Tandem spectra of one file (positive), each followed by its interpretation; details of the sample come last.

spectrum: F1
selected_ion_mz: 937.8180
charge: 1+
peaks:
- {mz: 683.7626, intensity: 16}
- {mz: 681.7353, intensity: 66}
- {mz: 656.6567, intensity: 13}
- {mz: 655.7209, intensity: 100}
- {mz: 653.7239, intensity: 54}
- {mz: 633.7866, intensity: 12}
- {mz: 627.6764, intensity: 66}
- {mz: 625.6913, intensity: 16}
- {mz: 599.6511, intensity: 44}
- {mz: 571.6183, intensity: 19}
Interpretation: Ion formula C59H110NaO6+; adduct and structure open. A better scan would help confirm this. RT 29.4 min.

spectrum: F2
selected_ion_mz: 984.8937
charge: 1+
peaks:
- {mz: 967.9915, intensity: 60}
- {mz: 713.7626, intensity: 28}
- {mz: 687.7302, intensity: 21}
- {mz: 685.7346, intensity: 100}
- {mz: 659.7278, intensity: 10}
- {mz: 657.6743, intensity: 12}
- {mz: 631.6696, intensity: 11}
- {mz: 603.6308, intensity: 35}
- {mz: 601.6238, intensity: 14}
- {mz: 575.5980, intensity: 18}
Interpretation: Ion formula C63H118NO6+; adduct and structure open. A better scan would help confirm this. RT 29.4 min.

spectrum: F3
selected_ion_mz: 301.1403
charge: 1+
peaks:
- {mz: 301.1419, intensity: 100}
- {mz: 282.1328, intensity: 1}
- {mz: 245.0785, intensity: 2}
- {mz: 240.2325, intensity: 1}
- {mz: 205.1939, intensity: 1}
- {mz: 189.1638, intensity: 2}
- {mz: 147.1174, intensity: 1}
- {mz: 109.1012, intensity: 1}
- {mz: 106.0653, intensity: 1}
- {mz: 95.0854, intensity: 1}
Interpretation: [M+Na]+ of C16H22O4; a weak lead is Dibutyl phthalate, CCCCOC(=O)c1ccccc1C(=O)OCCCC or something close to it. Estimated probability 0.51. RT 29.4 min.
Chance of each structure for C16H22O4 [M+Na]+: Dibutyl phthalate, CCCCOC(=O)c1ccccc1C(=O)OCCCC, p=0.35; Dibutyl terephthalate, CCCCOC(=O)c1ccc(C(=O)OCCCC)cc1, p=0.05; Diisobutyl phthalate, CC(C)COC(=O)c1ccccc1C(=O)OCC(C)C, p=0.03; something else, p=0.57
Fragment ions: m/z 95.0854 C7H11+; m/z 109.1012 C8H13+; m/z 147.1174 C11H15+; m/z 189.1638 C14H21+; m/z 245.0785 C12H14NaO4+; m/z 301.1419 C16H22NaO4+ (precursor)

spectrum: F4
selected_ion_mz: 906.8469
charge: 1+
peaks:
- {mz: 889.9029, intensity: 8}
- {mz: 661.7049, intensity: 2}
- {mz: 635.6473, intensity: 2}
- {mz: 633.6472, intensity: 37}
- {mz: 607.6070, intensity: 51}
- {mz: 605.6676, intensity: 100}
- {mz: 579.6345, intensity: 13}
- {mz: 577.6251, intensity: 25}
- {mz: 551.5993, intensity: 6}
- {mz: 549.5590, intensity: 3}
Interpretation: Best ion formula, uncertain: C57H112NO6+. A better scan would help confirm this. RT 29.5 min.

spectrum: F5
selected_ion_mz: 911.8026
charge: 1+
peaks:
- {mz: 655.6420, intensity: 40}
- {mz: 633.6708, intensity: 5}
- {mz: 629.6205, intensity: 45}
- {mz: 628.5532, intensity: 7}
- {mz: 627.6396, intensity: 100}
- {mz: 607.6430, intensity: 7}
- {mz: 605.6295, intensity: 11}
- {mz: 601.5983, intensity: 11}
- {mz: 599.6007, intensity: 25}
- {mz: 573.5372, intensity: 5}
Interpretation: Likely formula C57H108O6 ([M+Na]+, ion C57H108NaO6+). Class: Glycerolipids. A better scan would help confirm this. Estimated probability 0.81. RT 29.5 min.
Fragment ions: m/z 627.6396 C42H84NaO+; m/z 629.6205 C41H82NaO2+

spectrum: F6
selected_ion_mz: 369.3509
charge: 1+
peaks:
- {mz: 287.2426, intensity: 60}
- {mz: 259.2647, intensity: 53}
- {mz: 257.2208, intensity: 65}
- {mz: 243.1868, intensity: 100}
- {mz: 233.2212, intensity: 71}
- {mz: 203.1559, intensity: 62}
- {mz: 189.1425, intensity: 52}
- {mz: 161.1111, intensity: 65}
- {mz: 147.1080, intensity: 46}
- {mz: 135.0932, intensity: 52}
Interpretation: Ion formula C27H45+; adduct and structure open. A better scan would help confirm this. Much of the strong signal is not assigned to this ion. RT 29.5 min.

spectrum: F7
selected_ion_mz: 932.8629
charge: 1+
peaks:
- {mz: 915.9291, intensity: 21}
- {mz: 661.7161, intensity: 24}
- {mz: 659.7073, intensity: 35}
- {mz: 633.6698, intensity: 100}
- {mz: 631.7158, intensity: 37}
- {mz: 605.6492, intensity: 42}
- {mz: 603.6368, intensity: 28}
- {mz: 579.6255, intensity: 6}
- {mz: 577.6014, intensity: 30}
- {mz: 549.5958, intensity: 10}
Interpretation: Best ion formula, uncertain: C59H114NO6+. RT 29.5 min.

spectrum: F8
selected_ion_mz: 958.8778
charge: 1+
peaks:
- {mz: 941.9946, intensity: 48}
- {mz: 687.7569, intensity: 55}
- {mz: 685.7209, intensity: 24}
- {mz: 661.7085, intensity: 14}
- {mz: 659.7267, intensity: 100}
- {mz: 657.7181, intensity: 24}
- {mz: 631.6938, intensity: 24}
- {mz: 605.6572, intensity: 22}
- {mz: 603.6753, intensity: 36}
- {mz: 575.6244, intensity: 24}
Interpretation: Best ion formula, uncertain: C61H116NO6+. RT 29.5 min.

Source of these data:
Species: Homo sapiens
Mass spectrometer: LTQ Orbitrap Velos
Extract: chloroform/methanol lipid phase (MPLEx)
Material: hepatocarcinoma cell line cells
Time: 24 h
Treatment: Ebola virus infection
Method: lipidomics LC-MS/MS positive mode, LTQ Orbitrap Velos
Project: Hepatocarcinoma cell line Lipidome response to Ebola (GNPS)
